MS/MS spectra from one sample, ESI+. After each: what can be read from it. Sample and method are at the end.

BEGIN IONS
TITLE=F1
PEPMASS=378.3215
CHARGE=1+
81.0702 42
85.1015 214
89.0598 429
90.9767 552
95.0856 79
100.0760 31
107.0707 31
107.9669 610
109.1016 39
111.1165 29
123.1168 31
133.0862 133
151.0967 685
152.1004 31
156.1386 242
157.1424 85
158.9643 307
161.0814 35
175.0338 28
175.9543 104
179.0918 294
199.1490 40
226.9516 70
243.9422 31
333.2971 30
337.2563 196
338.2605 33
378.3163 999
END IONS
Fragments with one fitting formula: 109.1016 C8H13+, 95.0856 C7H11+, 89.0598 C4H9O2+, 85.1015 C6H13+, 81.0702 C6H9+. Possible markers: 89.0598 (polyethylene glycol unit). It comes off at 11.3 min.

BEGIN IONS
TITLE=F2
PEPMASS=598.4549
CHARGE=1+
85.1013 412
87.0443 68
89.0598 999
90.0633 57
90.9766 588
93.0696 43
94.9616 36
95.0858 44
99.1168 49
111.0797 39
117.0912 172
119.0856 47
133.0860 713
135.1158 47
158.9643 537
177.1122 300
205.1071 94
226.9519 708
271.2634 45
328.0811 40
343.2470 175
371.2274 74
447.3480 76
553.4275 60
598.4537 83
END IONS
Fragments with one fitting formula: 89.0598 C4H9O2+, 87.0443 C4H7O2+, 85.1013 C6H13+. Possible markers: 89.0598 (polyethylene glycol unit). It comes off at 11.3 min.

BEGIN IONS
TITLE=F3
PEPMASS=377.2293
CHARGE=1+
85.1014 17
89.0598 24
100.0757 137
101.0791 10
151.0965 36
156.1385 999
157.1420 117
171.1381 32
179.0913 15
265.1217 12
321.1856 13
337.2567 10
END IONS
Not annotated. It comes off at 11.2 min.

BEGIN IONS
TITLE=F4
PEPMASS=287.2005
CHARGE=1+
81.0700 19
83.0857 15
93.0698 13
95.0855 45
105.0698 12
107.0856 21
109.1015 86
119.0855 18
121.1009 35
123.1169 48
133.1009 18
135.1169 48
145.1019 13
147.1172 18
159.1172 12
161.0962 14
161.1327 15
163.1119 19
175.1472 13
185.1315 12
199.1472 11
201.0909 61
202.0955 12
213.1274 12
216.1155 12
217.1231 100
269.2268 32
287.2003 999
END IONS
Fragments with one fitting formula: 161.1327 C12H17+, 159.1172 C12H15+, 147.1172 C11H15+, 145.1019 C11H13+, 135.1169 C10H15+, 133.1009 C10H13+, 123.1169 C9H15+, 121.1009 C9H13+, 119.0855 C9H11+, 109.1015 C8H13+, 107.0856 C8H11+, 105.0698 C8H9+, 95.0855 C7H11+, 93.0698 C7H9+, 83.0857 C6H11+, 81.0700 C6H9+. It comes off at 11.2 min.

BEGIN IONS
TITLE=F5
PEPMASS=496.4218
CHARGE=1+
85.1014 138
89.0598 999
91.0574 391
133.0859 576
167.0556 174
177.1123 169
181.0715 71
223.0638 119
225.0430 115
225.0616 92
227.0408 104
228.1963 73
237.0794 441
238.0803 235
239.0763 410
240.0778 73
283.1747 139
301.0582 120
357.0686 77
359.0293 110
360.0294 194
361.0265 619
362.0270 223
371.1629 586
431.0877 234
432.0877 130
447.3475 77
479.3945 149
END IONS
Fragments with one fitting formula: 89.0598 C4H9O2+, 85.1014 C6H13+. Possible markers: 89.0598 (polyethylene glycol unit). It comes off at 11.3 min.

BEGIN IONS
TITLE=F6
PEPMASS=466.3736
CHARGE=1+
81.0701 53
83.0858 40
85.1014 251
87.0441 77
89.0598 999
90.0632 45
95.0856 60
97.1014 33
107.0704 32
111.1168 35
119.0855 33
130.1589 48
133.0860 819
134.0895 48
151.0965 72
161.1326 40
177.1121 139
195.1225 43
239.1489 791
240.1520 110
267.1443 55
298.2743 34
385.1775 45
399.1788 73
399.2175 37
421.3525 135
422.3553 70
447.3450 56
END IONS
Fragments with one fitting formula: 95.0856 C7H11+, 89.0598 C4H9O2+, 87.0441 C4H7O2+, 85.1014 C6H13+, 81.0701 C6H9+. Possible markers: 89.0598 (polyethylene glycol unit). It comes off at 11.2 min.

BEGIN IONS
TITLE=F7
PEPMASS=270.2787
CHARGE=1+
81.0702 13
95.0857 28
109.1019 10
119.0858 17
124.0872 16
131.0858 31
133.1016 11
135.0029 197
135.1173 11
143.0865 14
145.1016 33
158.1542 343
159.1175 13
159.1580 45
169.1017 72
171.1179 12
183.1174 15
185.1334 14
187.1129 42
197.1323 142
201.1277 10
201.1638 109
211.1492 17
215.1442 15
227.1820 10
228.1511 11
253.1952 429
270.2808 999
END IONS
Unknown. It comes off at 11.2 min.

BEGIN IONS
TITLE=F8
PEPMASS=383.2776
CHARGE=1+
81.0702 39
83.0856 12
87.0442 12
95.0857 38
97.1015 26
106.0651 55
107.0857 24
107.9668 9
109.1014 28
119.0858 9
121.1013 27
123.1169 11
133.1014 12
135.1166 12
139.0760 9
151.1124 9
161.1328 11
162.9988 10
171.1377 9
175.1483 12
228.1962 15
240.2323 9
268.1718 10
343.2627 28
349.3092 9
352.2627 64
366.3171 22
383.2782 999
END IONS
Fragments with one fitting formula: 161.1328 C12H17+, 151.1124 C10H15O+, 135.1166 C10H15+, 133.1014 C10H13+, 123.1169 C9H15+, 121.1013 C9H13+, 119.0858 C9H11+, 109.1014 C8H13+, 107.0857 C8H11+, 106.0651 C7H8N+, 97.1015 C7H13+, 95.0857 C7H11+, 87.0442 C4H7O2+, 83.0856 C6H11+, 81.0702 C6H9+. It comes off at 11.3 min.

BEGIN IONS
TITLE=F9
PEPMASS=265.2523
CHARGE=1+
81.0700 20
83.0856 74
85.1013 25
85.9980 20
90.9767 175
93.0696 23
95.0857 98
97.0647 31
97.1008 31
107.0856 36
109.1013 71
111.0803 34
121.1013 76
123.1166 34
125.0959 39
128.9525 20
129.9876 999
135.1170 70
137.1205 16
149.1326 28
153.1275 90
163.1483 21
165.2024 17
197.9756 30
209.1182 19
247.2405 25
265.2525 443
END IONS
Fragments with one fitting formula: 135.1170 C10H15+, 121.1013 C9H13+, 109.1013 C8H13+, 95.0857 C7H11+, 83.0856 C6H11+. It comes off at 11.3 min.

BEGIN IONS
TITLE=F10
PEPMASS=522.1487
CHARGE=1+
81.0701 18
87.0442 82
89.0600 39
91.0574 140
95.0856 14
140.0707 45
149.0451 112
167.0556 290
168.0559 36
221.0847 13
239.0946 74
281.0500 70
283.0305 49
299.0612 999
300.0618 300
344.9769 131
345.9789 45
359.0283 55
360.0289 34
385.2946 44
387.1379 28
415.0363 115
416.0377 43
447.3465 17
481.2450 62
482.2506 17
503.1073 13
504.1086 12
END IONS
Likely siloxane background ion. It comes off at 11.3 min.

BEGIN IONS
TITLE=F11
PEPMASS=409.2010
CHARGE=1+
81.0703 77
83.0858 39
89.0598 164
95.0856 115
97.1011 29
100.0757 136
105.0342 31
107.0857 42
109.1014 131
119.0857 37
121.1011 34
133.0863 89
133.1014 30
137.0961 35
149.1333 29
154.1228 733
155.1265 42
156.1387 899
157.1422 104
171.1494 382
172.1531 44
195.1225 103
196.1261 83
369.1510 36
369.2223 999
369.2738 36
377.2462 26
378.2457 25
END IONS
Fragments with one fitting formula: 109.1014 C8H13+, 95.0856 C7H11+, 89.0598 C4H9O2+, 81.0703 C6H9+. Possible markers: 89.0598 (polyethylene glycol unit). It comes off at 11.2 min.

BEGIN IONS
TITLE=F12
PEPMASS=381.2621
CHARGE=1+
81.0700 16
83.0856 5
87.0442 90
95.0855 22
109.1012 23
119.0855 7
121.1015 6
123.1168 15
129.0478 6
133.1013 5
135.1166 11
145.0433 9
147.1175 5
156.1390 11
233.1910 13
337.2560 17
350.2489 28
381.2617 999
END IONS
Fragments with one fitting formula: 156.1390 C9H18NO+, 147.1175 C11H15+, 135.1166 C10H15+, 133.1013 C10H13+, 123.1168 C9H15+, 121.1015 C9H13+, 119.0855 C9H11+, 109.1012 C8H13+, 95.0855 C7H11+, 87.0442 C4H7O2+, 83.0856 C6H11+, 81.0700 C6H9+. It comes off at 11.2 min.

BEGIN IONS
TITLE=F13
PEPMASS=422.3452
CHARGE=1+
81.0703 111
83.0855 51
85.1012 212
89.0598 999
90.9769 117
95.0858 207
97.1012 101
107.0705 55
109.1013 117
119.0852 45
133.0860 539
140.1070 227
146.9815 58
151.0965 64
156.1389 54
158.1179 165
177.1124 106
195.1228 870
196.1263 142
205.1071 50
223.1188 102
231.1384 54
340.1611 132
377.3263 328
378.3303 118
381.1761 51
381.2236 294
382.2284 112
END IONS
Fragments with one fitting formula: 109.1013 C8H13+, 107.0705 C4H11O3+, 97.1012 C7H13+, 95.0858 C7H11+, 89.0598 C4H9O2+, 85.1012 C6H13+, 83.0855 C6H11+, 81.0703 C6H9+. Possible markers: 89.0598 (polyethylene glycol unit). It comes off at 11.3 min.

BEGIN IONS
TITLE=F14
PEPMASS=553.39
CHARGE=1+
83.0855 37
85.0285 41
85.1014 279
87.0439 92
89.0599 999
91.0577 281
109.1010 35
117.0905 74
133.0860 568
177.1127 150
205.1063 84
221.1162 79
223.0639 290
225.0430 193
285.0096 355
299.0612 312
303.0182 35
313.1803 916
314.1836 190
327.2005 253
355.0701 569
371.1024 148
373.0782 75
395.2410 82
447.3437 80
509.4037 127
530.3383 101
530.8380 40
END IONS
Fragments with one fitting formula: 89.0599 C4H9O2+, 87.0439 C4H7O2+, 85.1014 C6H13+. Possible markers: 89.0599 (polyethylene glycol unit). It comes off at 11.2 min.

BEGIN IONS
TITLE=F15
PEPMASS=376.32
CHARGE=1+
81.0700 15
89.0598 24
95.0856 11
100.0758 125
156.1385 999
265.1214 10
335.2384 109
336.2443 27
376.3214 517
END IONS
No annotation. It comes off at 11.2 min.

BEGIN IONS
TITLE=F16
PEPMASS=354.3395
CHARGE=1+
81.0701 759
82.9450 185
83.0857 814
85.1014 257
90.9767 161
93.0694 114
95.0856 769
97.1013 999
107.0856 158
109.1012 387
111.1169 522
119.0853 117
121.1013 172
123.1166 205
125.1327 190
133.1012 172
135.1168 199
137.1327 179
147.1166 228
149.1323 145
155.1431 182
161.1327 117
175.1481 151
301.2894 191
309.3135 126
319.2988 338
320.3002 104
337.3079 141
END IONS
Fragments with one fitting formula: 149.1323 C11H17+, 147.1166 C11H15+, 137.1327 C10H17+, 135.1168 C10H15+, 133.1012 C10H13+, 125.1327 C9H17+, 123.1166 C9H15+, 121.1013 C9H13+, 119.0853 C9H11+, 111.1169 C8H15+, 109.1012 C8H13+, 107.0856 C8H11+, 97.1013 C7H13+, 95.0856 C7H11+, 85.1014 C6H13+, 83.0857 C6H11+, 81.0701 C6H9+. It comes off at 11.2 min.

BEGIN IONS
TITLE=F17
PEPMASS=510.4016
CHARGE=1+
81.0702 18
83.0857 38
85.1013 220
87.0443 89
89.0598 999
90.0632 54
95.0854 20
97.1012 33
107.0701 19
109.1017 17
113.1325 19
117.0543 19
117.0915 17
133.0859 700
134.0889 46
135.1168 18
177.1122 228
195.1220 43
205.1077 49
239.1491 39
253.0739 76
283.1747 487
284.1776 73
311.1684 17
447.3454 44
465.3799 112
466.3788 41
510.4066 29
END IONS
Fragments with one fitting formula: 89.0598 C4H9O2+, 87.0443 C4H7O2+, 85.1013 C6H13+. Possible markers: 89.0598 (polyethylene glycol unit). It comes off at 11.2 min.

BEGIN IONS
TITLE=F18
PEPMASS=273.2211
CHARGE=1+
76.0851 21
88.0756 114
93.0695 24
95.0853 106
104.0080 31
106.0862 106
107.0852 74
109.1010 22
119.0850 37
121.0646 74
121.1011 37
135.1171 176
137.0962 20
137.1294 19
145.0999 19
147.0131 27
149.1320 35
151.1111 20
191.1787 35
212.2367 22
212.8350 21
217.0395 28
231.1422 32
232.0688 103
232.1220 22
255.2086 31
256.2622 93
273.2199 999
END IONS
Fragments with one fitting formula: 135.1171 C10H15+, 121.1011 C9H13+, 109.1010 C8H13+, 107.0852 C8H11+, 95.0853 C7H11+, 93.0695 C7H9+. It comes off at 11.3 min.

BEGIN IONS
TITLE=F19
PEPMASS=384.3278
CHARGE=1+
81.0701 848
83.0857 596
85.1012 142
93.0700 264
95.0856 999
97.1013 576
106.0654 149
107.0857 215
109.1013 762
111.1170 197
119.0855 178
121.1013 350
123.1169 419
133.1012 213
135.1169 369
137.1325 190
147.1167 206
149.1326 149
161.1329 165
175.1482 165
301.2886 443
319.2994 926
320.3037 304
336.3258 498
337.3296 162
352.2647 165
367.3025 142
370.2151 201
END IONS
Fragments with one fitting formula: 161.1329 C12H17+, 149.1326 C11H17+, 147.1167 C11H15+, 137.1325 C10H17+, 135.1169 C10H15+, 133.1012 C10H13+, 123.1169 C9H15+, 121.1013 C9H13+, 119.0855 C9H11+, 111.1170 C8H15+, 109.1013 C8H13+, 107.0857 C8H11+, 106.0654 C7H8N+, 97.1013 C7H13+, 95.0856 C7H11+, 93.0700 C7H9+, 85.1012 C6H13+, 83.0857 C6H11+, 81.0701 C6H9+. It comes off at 11.3 min.

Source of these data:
Source given for the study: environmental samples
Instrument: Q Exactive
Study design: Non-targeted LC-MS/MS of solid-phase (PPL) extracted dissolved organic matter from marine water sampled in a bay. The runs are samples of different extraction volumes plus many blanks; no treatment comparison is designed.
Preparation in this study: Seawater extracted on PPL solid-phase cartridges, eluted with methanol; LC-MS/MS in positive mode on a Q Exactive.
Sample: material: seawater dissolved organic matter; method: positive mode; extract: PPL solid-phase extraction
Project: Marine DOM Hawaii K-Bay Survey
Keywords: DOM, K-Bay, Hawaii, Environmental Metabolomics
